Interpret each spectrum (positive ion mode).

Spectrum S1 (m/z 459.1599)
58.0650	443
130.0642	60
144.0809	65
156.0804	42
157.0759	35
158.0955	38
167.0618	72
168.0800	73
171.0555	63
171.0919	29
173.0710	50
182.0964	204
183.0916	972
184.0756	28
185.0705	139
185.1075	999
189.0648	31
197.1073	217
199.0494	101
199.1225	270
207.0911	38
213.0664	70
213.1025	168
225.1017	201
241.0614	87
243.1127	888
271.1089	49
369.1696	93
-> By mass alone: 144.0809 C10H10N+, 130.0642 C9H8N+, 58.0650 C3H8N+. Formula candidates: C19H27N2O11+ (94% of fragment height). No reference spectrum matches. Observed at 6.4 min.

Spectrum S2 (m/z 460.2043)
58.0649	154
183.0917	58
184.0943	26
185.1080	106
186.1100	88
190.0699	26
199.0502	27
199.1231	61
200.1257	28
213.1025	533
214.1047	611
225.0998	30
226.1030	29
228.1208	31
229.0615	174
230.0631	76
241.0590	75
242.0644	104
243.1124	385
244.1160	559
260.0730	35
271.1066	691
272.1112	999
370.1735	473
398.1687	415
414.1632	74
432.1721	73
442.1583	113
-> By mass alone: 58.0649 C3H8N+. Formula candidates: C21H31N3NaO7+ (97% of fragment height). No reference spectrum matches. Observed at 6.4 min.

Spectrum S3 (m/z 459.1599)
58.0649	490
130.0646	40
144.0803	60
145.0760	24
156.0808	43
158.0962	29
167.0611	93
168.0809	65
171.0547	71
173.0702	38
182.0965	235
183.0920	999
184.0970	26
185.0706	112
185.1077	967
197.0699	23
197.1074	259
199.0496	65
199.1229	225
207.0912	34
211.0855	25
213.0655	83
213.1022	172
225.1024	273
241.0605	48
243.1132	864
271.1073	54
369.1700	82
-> By mass alone: 144.0803 C10H10N+, 58.0649 C3H8N+. Formula candidates: C19H27N2O11+ (94% of fragment height). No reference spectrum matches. Observed at 6.4 min.

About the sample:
Organism or sample type: Penicillium atrosanguineum
Mass spectrometer: 6545 Q-TOF LC/MS
Preparation in this study: Fungal culture extracts analysed by LC-MS on an Agilent 6545 Q-TOF.
Project: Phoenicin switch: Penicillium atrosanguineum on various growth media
